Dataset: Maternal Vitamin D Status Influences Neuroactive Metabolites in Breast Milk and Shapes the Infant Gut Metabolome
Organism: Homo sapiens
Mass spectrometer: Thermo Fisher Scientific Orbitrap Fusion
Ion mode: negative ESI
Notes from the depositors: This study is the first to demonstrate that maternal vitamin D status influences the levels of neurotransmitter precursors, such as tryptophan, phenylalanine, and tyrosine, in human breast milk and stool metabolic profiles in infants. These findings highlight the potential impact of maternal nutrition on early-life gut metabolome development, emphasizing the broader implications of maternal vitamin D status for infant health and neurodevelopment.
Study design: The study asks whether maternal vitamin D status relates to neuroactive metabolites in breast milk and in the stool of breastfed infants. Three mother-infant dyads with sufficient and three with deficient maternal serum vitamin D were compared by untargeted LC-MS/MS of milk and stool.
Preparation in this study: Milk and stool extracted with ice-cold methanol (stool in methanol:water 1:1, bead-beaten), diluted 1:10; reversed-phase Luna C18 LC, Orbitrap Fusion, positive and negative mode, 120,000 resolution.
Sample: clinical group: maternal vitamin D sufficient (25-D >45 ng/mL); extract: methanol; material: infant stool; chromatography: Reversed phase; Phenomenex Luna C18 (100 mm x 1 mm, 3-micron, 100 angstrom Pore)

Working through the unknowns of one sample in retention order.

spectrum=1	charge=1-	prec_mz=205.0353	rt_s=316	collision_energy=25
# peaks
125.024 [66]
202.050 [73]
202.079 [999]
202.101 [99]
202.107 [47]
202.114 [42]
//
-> Ion C7H9O7-, likely [M-H]- of C7H10O7; structure open. Much of the strong signal is not assigned to this ion.

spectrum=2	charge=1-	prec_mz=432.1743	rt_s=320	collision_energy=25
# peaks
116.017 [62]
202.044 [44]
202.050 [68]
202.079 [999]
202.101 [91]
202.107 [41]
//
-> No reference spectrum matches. No formula scored well.

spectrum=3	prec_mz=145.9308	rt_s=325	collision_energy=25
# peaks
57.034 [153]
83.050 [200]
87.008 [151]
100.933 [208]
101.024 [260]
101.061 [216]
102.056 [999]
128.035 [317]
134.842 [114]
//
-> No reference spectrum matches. No formula scored well.

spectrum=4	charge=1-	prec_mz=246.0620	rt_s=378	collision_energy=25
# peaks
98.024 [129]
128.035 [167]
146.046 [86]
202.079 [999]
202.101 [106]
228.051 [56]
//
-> Ion formula C9H12NO7-; adduct and structure open. Much of the strong signal is not assigned to this ion.

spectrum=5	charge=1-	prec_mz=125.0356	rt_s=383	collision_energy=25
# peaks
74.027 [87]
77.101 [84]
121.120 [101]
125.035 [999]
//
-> Ion formula probably C5H5N2O2-.

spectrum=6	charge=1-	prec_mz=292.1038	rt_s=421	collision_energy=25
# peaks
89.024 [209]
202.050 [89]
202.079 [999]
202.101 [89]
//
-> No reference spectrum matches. No formula scored well. Losses from the precursor: C8H13NO5 to 89.024.

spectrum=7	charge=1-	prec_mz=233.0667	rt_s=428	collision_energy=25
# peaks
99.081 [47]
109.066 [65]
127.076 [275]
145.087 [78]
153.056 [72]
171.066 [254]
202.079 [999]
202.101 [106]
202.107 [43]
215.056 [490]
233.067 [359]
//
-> Ion C9H13O7-, likely [M-H]- of C9H14O7; structure open.

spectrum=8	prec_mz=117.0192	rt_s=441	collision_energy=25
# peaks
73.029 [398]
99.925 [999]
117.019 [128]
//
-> Ion C4H5O4-, likely [M-H]- of C4H6O4; structure open. The spectrum may be mixed.

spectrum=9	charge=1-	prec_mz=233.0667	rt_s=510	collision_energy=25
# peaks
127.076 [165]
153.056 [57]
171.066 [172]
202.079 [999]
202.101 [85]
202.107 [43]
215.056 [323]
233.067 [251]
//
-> Ion C9H13O7-, likely [M-H]- of C9H14O7; structure open. Much of the strong signal is not assigned to this ion.

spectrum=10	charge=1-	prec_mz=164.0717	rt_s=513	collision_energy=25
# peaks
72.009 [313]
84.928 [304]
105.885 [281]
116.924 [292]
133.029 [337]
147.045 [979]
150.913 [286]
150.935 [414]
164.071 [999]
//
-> Tentatively Phenylalanine, NC(Cc1ccccc1)C(=O)O (C9H11NO2, [M-H]-).
Chance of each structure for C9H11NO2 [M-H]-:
  Phenylalanine, NC(Cc1ccccc1)C(=O)O, p=0.52
  other, p=0.48
Peaks:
  m/z 72.009 C2H2NO2- (C7H8 lost)
  m/z 133.029 C8H5O2- (CH5N lost)
  m/z 147.045 C9H7O2- (NH3 lost)
  m/z 164.071 C9H10NO2- precursor

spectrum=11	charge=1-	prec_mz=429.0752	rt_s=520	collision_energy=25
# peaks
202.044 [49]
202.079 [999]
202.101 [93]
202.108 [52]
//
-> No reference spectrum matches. No formula scored well.

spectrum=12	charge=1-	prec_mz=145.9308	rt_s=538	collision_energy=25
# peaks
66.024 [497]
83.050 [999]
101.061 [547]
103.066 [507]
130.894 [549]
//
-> Likely inorganic or metal-containing ion. A better scan would help confirm this.

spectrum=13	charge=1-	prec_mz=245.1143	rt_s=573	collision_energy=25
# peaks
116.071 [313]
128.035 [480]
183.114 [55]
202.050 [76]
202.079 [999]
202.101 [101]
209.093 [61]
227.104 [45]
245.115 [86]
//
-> Ion formula C10H17N2O5-; adduct and structure open. Much of the strong signal is not assigned to this ion.

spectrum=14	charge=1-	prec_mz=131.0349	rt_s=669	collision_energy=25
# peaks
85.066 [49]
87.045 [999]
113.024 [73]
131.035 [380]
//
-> Tentatively Glutaric acid, O=C(O)CCCC(=O)O (C5H8O4, [M-H]-).
Chance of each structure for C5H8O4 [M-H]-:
  Glutaric acid, O=C(O)CCCC(=O)O, p=0.64
  Methylsuccinic acid, CC(CC(=O)O)C(=O)O, p=0.04
  2-hydroxy-2-methyl-3-oxobutanoic acid, CC(=O)C(C)(O)C(=O)O, p=0.03
  other, p=0.29
Peaks:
  m/z 87.045 C4H7O2- (CO2 lost)
  m/z 113.024 C5H5O3- (H2O lost)
  m/z 131.035 C5H7O4- precursor

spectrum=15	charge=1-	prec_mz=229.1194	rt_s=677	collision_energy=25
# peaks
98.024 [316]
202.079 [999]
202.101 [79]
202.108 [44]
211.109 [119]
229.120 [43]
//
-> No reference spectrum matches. No formula scored well. Losses from the precursor: H2O to 211.109.

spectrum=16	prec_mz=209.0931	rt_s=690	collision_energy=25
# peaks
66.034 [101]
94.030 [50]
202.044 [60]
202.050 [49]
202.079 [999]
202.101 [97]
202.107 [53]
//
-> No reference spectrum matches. No formula scored well.

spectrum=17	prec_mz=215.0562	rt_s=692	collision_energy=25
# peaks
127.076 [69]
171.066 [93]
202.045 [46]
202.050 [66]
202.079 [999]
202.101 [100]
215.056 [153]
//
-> Ion C9H11O6-, likely [M-H]- of C9H12O6; structure open. Much of the strong signal is not assigned to this ion.

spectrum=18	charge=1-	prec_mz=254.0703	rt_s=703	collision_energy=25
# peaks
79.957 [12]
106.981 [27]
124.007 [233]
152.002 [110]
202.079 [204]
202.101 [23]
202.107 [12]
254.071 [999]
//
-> Tentatively CC(C)(CO)C(O)C(=O)NCCS(=O)(=O)O (C8H17NO6S, [M-H]-). Class: Fatty Acyls.
Chance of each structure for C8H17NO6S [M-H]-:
  CC(C)(CO)C(O)C(=O)NCCS(=O)(=O)O, p=0.50
  other, p=0.50
Peaks:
  m/z 106.981 C2H3O3S-
  m/z 124.007 C2H6NO3S-
  m/z 152.002 C3H6NO4S-
  m/z 254.071 C8H16NO6S- precursor

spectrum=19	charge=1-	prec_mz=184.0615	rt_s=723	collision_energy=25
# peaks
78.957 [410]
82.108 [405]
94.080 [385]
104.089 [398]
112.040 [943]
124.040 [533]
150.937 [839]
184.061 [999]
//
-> Ion formula probably C8H10NO4-.
